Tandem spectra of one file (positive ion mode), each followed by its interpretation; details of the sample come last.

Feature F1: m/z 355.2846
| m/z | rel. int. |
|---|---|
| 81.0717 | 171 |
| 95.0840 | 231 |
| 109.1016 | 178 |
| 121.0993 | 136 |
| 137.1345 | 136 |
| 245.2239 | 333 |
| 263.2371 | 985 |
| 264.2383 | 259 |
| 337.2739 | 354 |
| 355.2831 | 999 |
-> Likely the lipid MG 18:2 (C21H38O4, [M+H]+). Retention time: 583 s.

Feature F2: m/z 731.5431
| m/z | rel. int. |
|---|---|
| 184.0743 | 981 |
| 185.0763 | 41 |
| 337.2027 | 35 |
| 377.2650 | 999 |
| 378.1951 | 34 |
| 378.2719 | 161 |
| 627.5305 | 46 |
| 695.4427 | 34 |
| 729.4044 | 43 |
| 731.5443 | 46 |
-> Ion formula C40H77NO8P+; adduct and structure open. What was isolated is the M+1 isotope of that ion. Retention time: 584 s.

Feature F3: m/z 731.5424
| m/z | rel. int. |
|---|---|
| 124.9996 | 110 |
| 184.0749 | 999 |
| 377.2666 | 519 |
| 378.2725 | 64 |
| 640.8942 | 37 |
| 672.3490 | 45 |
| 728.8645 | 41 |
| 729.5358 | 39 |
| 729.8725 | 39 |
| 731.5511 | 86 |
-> Ion formula C40H77NO8P+; adduct and structure open. What was isolated is the M+1 isotope of that ion. Retention time: 585 s.

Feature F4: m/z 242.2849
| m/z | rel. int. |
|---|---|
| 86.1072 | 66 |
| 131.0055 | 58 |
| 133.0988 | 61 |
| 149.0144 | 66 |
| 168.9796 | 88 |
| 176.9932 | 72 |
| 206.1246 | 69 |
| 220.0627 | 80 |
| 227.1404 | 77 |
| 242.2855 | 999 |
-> Ion formula probably C16H36N+. Retention time: 586 s.

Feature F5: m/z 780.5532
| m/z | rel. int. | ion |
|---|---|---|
| 86.0942 | 21 |  |
| 125.0002 | 40 | C2H6O4P+ |
| 146.9823 | 29 |  |
| 184.0737 | 999 | C5H15NO4P+ |
| 185.0774 | 37 |  |
| 597.4854 | 34 |  |
| 604.5319 | 18 |  |
| 721.4904 | 18 |  |
| 778.5607 | 17 |  |
| 780.5521 | 285 | C44H79NO8P+ (precursor) |
-> C44H79NO8P+; most likely C44H78NO8P as [M+H]+. No structure assigned. This scan alone may not settle the call. Estimated probability 0.83. Retention time: 591 s.

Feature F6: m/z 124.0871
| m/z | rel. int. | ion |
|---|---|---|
| 80.0490 | 999 | C5H6N+ (loss of CH4N2) |
| 102.9577 | 414 |  |
-> C6H10N3+; most likely C6H9N3 as [M+H]+. No structure assigned. This scan alone may not settle the call. Estimated probability 0.79. Retention time: 593 s.

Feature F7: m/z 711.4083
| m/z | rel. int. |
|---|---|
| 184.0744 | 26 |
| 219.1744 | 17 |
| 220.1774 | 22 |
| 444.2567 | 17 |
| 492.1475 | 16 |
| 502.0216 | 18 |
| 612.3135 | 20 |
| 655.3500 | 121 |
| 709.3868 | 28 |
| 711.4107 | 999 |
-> Ion formula probably C39H60NaO10+. Retention time: 595 s.

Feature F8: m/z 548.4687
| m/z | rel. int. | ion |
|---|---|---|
| 129.0570 | 20 |  |
| 184.0748 | 46 |  |
| 203.1466 | 44 |  |
| 219.1747 | 290 | C15H23O+ |
| 220.1800 | 33 |  |
| 270.2799 | 287 | C17H36NO+ |
| 271.2850 | 38 |  |
| 288.2902 | 49 | C17H38NO2+ |
| 546.4567 | 20 |  |
| 548.4700 | 999 | C34H62NO4+ (precursor) |
-> Ion formula probably C34H62NO4+. Estimated probability 0.55. Retention time: 597 s.

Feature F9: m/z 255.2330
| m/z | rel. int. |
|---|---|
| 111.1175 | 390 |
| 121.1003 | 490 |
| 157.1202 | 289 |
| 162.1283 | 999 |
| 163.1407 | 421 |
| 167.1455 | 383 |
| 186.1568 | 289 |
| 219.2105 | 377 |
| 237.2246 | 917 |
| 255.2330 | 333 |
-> Ion formula probably C16H31O2+. Retention time: 598 s.

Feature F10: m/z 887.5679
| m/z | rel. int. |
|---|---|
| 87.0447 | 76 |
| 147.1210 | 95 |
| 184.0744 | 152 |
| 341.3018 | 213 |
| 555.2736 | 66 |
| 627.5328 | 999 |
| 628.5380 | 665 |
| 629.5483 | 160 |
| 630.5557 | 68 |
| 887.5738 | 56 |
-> Ion formula probably C47H84O13P+. Retention time: 604 s.

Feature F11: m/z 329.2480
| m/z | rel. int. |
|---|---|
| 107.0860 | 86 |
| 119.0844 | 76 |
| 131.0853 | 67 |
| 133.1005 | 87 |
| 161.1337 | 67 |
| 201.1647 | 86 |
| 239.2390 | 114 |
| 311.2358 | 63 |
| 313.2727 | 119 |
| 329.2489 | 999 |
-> Ion formula C22H33O2+; adduct and structure open. This scan alone may not settle the call. Retention time: 604 s.

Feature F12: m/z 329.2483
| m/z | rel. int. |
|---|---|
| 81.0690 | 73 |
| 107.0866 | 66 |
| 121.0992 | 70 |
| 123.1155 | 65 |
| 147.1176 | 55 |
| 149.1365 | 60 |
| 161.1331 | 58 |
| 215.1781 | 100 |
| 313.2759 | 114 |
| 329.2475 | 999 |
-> Ion formula C22H33O2+; adduct and structure open. Retention time: 606 s.

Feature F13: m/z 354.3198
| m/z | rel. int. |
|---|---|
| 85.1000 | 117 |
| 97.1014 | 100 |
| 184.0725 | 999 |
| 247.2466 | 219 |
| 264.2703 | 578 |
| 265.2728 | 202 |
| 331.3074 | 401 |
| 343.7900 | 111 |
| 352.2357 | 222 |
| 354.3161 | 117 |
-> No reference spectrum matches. No formula scored well. Small ions: 97.1014 C7H13+. Retention time: 607 s.

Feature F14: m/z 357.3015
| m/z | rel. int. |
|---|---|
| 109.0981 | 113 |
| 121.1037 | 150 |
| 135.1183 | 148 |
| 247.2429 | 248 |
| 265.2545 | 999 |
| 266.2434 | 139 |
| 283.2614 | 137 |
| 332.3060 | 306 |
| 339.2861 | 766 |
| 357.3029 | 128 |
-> Ion formula C21H41O4+; adduct and structure open. Retention time: 608 s.

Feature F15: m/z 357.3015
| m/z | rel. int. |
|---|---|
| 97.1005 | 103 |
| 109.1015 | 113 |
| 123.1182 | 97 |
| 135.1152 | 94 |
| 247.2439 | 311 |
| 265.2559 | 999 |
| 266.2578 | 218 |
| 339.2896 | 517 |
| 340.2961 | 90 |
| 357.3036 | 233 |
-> Ion formula C21H41O4+; adduct and structure open. This scan alone may not settle the call. Retention time: 610 s.

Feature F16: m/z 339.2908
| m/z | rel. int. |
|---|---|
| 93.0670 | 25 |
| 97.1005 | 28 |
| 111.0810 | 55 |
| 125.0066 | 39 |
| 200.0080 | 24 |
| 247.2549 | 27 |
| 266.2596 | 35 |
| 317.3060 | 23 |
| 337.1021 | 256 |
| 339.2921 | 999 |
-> Ion formula C21H39O3+; adduct and structure open. This scan alone may not settle the call. Retention time: 618 s.

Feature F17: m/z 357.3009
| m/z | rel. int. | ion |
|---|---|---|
| 81.0702 | 118 | C6H9+ |
| 109.1013 | 84 | C8H13+ |
| 135.1180 | 159 | C10H15+ |
| 149.1340 | 128 |  |
| 247.2444 | 263 |  |
| 248.2457 | 105 |  |
| 265.2530 | 999 | C18H33O+ (loss of C3H8O3) |
| 266.2625 | 82 |  |
| 339.2924 | 540 |  |
| 357.3018 | 197 | C21H41O4+ (precursor) |
-> Ion formula C21H41O4+; adduct and structure open. This scan alone may not settle the call. Estimated probability 0.98. Retention time: 618 s.

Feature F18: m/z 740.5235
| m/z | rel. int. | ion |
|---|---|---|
| 184.0746 | 282 | C5H15NO4P+ |
| 313.2719 | 220 |  |
| 314.2801 | 77 |  |
| 361.2797 | 70 |  |
| 380.2894 | 80 |  |
| 599.5052 | 999 | C39H67O4+ (loss of C2H8NO4P) |
| 600.5110 | 360 |  |
| 679.4119 | 139 |  |
| 680.4276 | 72 |  |
| 740.5231 | 532 | C41H75NO8P+ (precursor) |
-> Ion formula C41H75NO8P+; adduct and structure open. This scan alone may not settle the call. Estimated probability 0.96. Retention time: 623 s.

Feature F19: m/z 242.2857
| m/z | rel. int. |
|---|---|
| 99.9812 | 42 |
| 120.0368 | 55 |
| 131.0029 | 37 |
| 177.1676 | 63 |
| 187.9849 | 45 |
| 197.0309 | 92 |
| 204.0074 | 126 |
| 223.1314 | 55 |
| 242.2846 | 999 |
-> Ion formula probably C16H36N+. This scan alone may not settle the call. Retention time: 624 s.

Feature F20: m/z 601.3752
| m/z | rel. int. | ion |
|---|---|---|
| 149.0597 | 379 | C9H9O2+ |
| 163.1116 | 861 | C11H15O+ |
| 267.1230 | 895 | C14H19O5+ |
| 268.1263 | 329 |  |
| 323.1862 | 999 | C18H27O5+ |
| 433.1917 | 438 |  |
| 489.2501 | 591 | C27H37O8+ (loss of C8H16) |
| 527.3040 | 284 | C31H43O7+ (loss of C4H10O) |
| 528.3035 | 301 |  |
| 545.3173 | 288 |  |
-> Ion formula probably C35H53O8+. Estimated probability 0.55. Retention time: 624 s.
Ranked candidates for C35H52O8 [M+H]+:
CC(C)(C)c1cc(CCC(=O)OCC(CO)(CO)COC(=O)CCc2cc(C(C)(C)C)c(O)c(C(C)(C)C)c2)ccc1O (in silico) (13%)
none of these (87%)

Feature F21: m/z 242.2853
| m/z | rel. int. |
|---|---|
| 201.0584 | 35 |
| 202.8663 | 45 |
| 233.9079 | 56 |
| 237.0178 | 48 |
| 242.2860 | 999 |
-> Ion formula probably C16H36N+. This scan alone may not settle the call. Retention time: 625 s.

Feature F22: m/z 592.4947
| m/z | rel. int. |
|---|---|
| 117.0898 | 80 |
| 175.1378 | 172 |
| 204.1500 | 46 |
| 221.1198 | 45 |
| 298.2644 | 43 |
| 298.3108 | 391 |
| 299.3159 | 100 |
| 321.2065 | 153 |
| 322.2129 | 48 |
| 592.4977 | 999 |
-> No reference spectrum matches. No formula scored well. Retention time: 634 s.

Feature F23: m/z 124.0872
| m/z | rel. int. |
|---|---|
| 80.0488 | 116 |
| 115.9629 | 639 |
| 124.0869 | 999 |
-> Ion formula probably C6H10N3+. This scan alone may not settle the call. Retention time: 634 s.

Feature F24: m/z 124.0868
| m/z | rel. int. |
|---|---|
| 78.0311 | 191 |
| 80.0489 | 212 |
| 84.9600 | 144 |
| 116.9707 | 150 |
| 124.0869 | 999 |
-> C6H10N3+; most likely C6H9N3 as [M+H]+. No structure assigned. Retention time: 638 s.

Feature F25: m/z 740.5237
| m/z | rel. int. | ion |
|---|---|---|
| 184.0766 | 52 | C12H10NO+ |
| 203.1834 | 29 |  |
| 313.2749 | 194 | C19H37O3+ |
| 314.2770 | 35 |  |
| 330.2798 | 45 | C22H36NO+ |
| 599.5042 | 999 | C39H67O4+ (loss of C2H8NO4P) |
| 600.5083 | 411 |  |
| 601.5155 | 56 |  |
| 737.4564 | 29 |  |
| 740.5240 | 602 | C41H75NO8P+ (precursor) |
-> Ion formula C41H75NO8P+; adduct and structure open. Class: Glycerophospholipids. This scan alone may not settle the call. Estimated probability 0.97. Retention time: 639 s.

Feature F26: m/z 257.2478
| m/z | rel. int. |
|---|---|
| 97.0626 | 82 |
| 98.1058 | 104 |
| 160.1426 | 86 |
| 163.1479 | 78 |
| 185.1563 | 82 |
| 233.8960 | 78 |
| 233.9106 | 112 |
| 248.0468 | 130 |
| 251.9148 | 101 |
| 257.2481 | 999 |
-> Ion formula C16H33O2+; adduct and structure open. This scan alone may not settle the call. Retention time: 639 s.

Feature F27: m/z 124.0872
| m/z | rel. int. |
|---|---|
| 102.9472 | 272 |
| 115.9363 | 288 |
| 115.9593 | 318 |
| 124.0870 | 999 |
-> Ion formula probably C6H10N3+. Retention time: 639 s.

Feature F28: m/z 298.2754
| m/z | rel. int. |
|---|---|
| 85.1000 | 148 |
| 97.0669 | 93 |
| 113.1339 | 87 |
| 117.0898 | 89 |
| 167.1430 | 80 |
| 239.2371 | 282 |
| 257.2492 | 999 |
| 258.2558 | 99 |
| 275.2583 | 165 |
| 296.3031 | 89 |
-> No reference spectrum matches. Ranked ion formulas (unconfirmed): C18H36NO2+, score 0.40. Retention time: 642 s.

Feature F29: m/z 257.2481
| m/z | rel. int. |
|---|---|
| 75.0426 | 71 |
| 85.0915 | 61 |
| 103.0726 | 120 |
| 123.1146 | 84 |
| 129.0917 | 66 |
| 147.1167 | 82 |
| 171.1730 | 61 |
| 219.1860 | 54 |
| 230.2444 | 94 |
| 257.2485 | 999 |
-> Ion formula probably C16H33O2+. This scan alone may not settle the call. Retention time: 642 s.

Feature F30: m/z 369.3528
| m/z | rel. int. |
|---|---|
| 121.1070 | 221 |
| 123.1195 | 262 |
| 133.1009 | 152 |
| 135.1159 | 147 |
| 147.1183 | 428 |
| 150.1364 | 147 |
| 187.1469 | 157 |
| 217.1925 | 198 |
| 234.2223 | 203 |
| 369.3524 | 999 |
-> Ion formula probably C27H45+. Retention time: 643 s.

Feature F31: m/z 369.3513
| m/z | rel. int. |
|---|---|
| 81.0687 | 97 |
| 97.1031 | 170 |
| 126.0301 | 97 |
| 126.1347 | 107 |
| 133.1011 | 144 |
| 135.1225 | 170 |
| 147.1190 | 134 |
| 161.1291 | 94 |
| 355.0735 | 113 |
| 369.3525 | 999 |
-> Ion formula probably C27H45+. Retention time: 646 s.

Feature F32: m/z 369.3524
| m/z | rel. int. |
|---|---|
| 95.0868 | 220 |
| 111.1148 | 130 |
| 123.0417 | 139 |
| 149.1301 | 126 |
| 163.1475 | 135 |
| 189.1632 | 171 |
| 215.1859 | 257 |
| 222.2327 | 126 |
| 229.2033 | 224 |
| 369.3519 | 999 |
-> Ion formula C27H45+; adduct and structure open. This scan alone may not settle the call. Retention time: 647 s.

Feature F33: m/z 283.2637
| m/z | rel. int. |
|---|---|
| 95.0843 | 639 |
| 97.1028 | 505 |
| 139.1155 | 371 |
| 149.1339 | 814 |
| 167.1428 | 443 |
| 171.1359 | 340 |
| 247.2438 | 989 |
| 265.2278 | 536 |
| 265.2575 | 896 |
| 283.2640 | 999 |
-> Ion formula C18H35O2+; adduct and structure open. Some main peaks are unassigned, so the spectrum may be mixed. Retention time: 653 s.

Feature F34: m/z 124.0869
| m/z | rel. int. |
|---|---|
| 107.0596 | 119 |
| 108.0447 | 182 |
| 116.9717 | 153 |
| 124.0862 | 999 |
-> C6H10N3+; most likely C6H9N3 as [M+H]+. No structure assigned. Retention time: 653 s.

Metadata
Organism: Mus musculus
MS platform: Bruker impact HD (Q-TOF)
Preparation in this study: Untargeted LC-MS/MS on a Bruker impact HD Q-TOF of extracts from maternal and fetal tissues, serum, urine, feces and cecal content.
This injection: time: embryonic day 17.5; material: fetal liver
Study: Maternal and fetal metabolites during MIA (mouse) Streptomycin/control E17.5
